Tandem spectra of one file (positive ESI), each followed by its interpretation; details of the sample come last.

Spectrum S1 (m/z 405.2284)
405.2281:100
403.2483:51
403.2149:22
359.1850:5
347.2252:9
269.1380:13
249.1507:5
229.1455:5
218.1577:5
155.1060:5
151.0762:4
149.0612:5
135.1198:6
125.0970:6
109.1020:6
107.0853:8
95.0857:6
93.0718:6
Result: Ion formula probably C21H34NaO6+. Another ion of the same compound would help confirm this. Elutes at 6.2 min.

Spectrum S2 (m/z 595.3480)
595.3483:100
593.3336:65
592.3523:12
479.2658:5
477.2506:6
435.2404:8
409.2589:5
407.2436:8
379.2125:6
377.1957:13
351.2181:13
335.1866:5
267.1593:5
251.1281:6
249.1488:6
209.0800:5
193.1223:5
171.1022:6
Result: Ion formula probably C30H52NaO10+. A better scan would help confirm this. Elutes at 6.2 min.

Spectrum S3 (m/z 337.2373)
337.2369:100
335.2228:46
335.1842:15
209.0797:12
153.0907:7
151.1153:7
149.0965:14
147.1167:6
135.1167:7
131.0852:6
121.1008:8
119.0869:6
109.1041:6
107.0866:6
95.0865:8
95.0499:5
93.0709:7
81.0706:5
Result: Ion formula probably C20H33O4+. Elutes at 6.2 min.

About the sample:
Species: Homo sapiens
MS platform: maXis
Preparation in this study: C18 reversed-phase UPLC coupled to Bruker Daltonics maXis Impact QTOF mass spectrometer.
Study design: Human fecal samples analysed by untargeted LC-MS metabolomics.
Sample: material: feces; method: C18 reversed-phase UPLC, Bruker maXis Impact QTOF
Dataset: ONR - Human- QTOF
Keywords: human, fecal
Accession: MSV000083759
